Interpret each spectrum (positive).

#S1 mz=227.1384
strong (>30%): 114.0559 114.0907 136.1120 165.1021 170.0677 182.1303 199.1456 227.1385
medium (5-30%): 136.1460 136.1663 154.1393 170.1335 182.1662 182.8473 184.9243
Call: C11H19N2O3+; most likely C11H18N2O3 as [M+H]+. No structure assigned. This scan alone may not settle the call. Confidence 0.82. RT = 1.6 min.
Peak assignments: 227.1385 C11H19N2O3+ precursor; 170.0677 C7H10N2O3+•; 165.1021 C9H13N2O+ loss of C2H6O2; 136.1120 C9H14N+ loss of C2H5NO3; 114.0907 C6H12NO+; 114.0559 C5H8NO2+
Ranked candidates for C11H18N2O3 [M+H]+: cyclo(L-Leu-L-4-Hyp), CC(C)CC1NC(=O)C2CC(O)CN2C1=O, p=0.11; CCC(C)C1NC(=O)C2CC(O)CN2C1=O, p=0.05; not listed, p=0.84

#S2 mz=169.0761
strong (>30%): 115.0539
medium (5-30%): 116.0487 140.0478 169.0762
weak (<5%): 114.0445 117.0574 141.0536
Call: Tentatively Norharman, c1ccc2c(c1)[nH]c1cnccc12 (C11H8N2, [M+H]+). Class: Indoles and derivatives. This scan alone may not settle the call. Confidence 0.54. RT = 1.8 min.
Peak assignments: 169.0762 C11H9N2+ precursor; 116.0487 C8H6N+ loss of C3H3N; 115.0539 C9H7+ loss of C2H2N2
Ranked candidates for C11H8N2 [M+H]+: Norharman, c1ccc2c(c1)[nH]c1cnccc12, p=0.54; 5-Carboline, c1ccc2c(c1)[nH]c1ccncc12, p=0.04; not listed, p=0.42

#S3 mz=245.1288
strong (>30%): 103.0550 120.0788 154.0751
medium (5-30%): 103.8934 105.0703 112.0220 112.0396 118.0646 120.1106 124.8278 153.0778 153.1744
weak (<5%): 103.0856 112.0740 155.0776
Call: The ion is C14H17N2O2+. This scan alone may not settle the call. RT = 2.0 min

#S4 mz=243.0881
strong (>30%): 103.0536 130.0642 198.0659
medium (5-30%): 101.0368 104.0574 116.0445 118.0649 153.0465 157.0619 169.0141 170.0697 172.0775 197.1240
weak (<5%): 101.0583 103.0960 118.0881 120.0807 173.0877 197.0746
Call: Tentatively lumichrome, Cc1cc2nc3[nH]c(=O)[nH]c(=O)c3nc2cc1C (C12H10N4O2, [M+H]+). Class: Pteridines and derivatives. Confidence 0.59. RT = 2.2 min.
Peak assignments: 198.0659 C11H8N3O+ loss of CH3NO; 170.0697 C10H8N3+ loss of C2H3NO2; 157.0619 C9H7N3+•; 130.0642 C9H8N+; 118.0649 C8H8N+; 116.0445 C3H6N3O2+; 103.0536 C8H7+
Ranked candidates for C12H10N4O2 [M+H]+: lumichrome, Cc1cc2nc3[nH]c(=O)[nH]c(=O)c3nc2cc1C, p=0.59; 8,9-dimethyl-1H-pyrimido[5,4-c]cinnoline-2,4-dione, Cc1cc2nnc3c(=O)[nH]c(=O)[nH]c3c2cc1C, p=0.08; Cc1cc2nc3[nH]c(=O)c(=O)[nH]c3nc2cc1C, p=0.05; 6,9-dimethyl-1H-benzo[g]pteridine-2,4-dione, Cc1ccc(C)c2nc3c(=O)[nH]c(=O)[nH]c3nc12, p=0.05; not listed, p=0.23

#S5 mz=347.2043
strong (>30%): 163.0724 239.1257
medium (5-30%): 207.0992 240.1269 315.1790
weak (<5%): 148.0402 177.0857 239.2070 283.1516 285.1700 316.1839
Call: Tentatively COCNc1nc(N(COC)COC)nc(N(COC)COC)n1 (C13H26N6O5, [M+H]+). Class: Triazines. Confidence 0.67. RT = 2.4 min.
Peak assignments: 315.1790 C12H23N6O4+ loss of CH4O; 239.1257 C11H17N3O3+•; 207.0992 C10H13N3O2+•; 163.0724 C6H7N6+
Ranked candidates for C13H26N6O5 [M+H]+: COCNc1nc(N(COC)COC)nc(N(COC)COC)n1, p=0.67; not listed, p=0.33

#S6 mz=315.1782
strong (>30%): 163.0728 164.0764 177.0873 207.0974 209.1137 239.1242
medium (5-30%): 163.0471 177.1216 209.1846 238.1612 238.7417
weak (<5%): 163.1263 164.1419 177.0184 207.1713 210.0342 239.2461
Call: No confident match or formula. RT = 2.4 min

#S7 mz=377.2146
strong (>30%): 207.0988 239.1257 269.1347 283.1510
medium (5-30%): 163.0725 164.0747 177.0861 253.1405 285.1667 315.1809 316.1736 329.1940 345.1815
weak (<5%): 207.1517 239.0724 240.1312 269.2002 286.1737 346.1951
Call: Tentatively COCN(CO)c1nc(N(COC)COC)nc(N(COC)COC)n1 (C14H28N6O6, [M+H]+). Confidence 0.53. RT = 2.5 min.
Peak assignments: 329.1940 C13H25N6O4+ loss of CH4O2; 285.1667 C11H21N6O3+ loss of C3H8O3; 283.1510 C11H19N6O3+ loss of C3H10O3; 269.1347 C12H19N3O4+•; 253.1405 C9H21N2O6+; 207.0988 C8H11N6O+; 177.0861 C6H13N2O4+; 163.0725 C6H7N6+
Ranked candidates for C14H28N6O6 [M+H]+: COCN(CO)c1nc(N(COC)COC)nc(N(COC)COC)n1, p=0.53; COCN(COC)c1nc(N(COC)COC)nc(N(COC)OC)n1, p=0.04; not listed, p=0.43

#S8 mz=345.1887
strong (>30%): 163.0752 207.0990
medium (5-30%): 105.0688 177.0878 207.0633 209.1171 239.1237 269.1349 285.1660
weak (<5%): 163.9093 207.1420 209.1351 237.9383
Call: No confident match or formula. RT = 2.5 min

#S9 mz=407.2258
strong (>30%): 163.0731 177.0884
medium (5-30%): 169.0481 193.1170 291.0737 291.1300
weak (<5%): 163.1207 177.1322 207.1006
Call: C15H31N6O7+; most likely C15H30N6O7 as [M+H]+. No structure assigned. This scan alone may not settle the call. Confidence 0.70. RT = 2.6 min.
Peak assignments: 291.1300 C10H19N4O6+; 193.1170 C7H17N2O4+; 177.0884 C7H9N6+; 163.0731 C6H7N6+
Ranked candidates for C15H30N6O7 [M+H]+: COCOCN(COC)c1nc(N(CO)COC)nc(N(COC)COC)n1, p=0.31; not listed, p=0.69

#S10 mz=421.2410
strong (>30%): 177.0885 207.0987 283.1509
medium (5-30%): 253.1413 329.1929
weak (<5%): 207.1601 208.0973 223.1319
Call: [M+H]+ of C16H32N6O7, probably COCOCN(COC)c1nc(N(COC)COC)nc(N(COC)COC)n1. Class: Organonitrogen compounds. Confidence 0.76. RT = 2.9 min.
Peak assignments: 329.1929 C13H25N6O4+ loss of C3H8O3; 283.1509 C10H23N2O7+; 177.0885 C7H9N6+
Ranked candidates for C16H32N6O7 [M+H]+: COCOCN(COC)c1nc(N(COC)COC)nc(N(COC)COC)n1, p=0.76; not listed, p=0.24

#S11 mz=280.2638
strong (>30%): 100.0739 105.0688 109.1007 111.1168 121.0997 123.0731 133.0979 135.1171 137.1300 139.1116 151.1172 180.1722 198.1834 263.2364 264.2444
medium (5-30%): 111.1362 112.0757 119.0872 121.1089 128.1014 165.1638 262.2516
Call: C18H34NO+; most likely C18H33NO as [M+H]+. No structure assigned. Confidence 0.79. RT = 4.9 min.
Peak assignments: 263.2364 C18H31O+ loss of NH3; 262.2516 C18H32N+ loss of H2O; 198.1834 C12H24NO+ loss of C6H10; 165.1638 C12H21+; 139.1116 C9H15O+; 135.1171 C10H15+; 121.0997 C9H13+; 112.0757 C6H10NO+; 111.1168 C8H15+; 109.1007 C8H13+; 105.0688 C8H9+

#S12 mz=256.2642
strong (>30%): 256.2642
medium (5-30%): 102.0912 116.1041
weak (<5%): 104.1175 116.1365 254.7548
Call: C16H34NO+; most likely C16H33NO as [M+H]+. No structure assigned. Confidence 0.76. RT = 5.1 min.
Peak assignments: 256.2642 C16H34NO+ precursor; 102.0912 C5H12NO+
Ranked candidates for C16H33NO [M+H]+: N-undecylpentanamide, CCCCCCCCCCCNC(=O)CCCC, p=0.28; N-(9-methyldecyl)pentanamide, CCCCC(=O)NCCCCCCCCC(C)C, p=0.16; N,N-dimethyltetradecanamide, CCCCCCCCCCCCCC(=O)N(C)C, p=0.14; Palmitamide, CCCCCCCCCCCCCCCC(N)=O, p=0.06; N-methylpentadecanamide, CCCCCCCCCCCCCCC(=O)NC, p=0.05; not listed, p=0.31

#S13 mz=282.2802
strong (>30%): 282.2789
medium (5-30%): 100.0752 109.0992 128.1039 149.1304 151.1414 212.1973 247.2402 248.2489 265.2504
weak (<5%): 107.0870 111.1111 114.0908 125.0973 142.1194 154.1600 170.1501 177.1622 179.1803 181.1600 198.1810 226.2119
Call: Likely the lipid FA 18:1 amide (C18H35NO, [M+H]+). Confidence 0.75. RT = 5.3 min.
Peak assignments: 282.2789 C18H36NO+ precursor; 265.2504 C18H33O+ loss of NH3; 247.2402 C18H31+ loss of H2O + NH3; 179.1803 C13H23+; 114.0908 C6H12NO+; 100.0752 C5H10NO+

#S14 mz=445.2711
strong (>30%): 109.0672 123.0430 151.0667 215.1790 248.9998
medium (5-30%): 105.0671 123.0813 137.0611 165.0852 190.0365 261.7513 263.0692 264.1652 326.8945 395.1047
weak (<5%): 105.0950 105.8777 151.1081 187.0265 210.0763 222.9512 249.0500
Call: C23H42O6P+; most likely C23H41O6P as [M+H]+. No structure assigned. This scan alone may not settle the call. Confidence 0.71. RT = 5.5 min.
Peak assignments: 263.0692 C10H16O6P+; 249.0500 C9H14O6P+; 215.1790 C16H23+; 123.0813 C8H11O+; 123.0430 C7H7O2+
Ranked candidates for C23H41O6P [M+H]+: Salinipostin C, CCCCCCCCCCCCCOP1(=O)OCC2COC(=O)C2=C(CCCC)O1, p=0.21; Salinipostin E, CCCCCCCCCCCCCOP1(=O)OCC2COC(=O)C2=C(CC(C)C)O1, p=0.17; not listed, p=0.62

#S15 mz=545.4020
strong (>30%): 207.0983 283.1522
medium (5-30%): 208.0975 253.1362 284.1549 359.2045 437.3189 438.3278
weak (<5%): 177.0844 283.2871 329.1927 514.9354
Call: C26H53N6O6+; most likely C26H52N6O6 as [M+H]+. No structure assigned. Confidence 0.79. RT = 5.8 min.
Peak assignments: 438.3278 C19H44N5O6+; 359.2045 C14H27N6O5+; 329.1927 C13H25N6O4+; 208.0975 C11H14NO3+
Ranked candidates for C26H52N6O6 [M+H]+: CCCCCCCCCCCCOCN(COC)c1nc(N(COC)COC)nc(N(COC)COC)n1 (in silico), p=0.22; not listed, p=0.78

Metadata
Organism: Salinispora arenicola
MS platform: 6520 Quadrupole Time-of-Flight LC/MS
Study design: Twenty-one Salinispora strains were grown in A1 medium in triplicate and extracted with ethyl acetate after 7 and 12 days of culture. The study profiles chemical diversity (chemotyping) across species and strains, with medium blanks as controls.
Sample metadata: medium: A1 medium; strain: CNH_643; time: day 7; extract: ethyl acetate; setting: isolation site: Sea of Cortez
Title: Salinispora chemotyping project
Tags: salinispora
Accession: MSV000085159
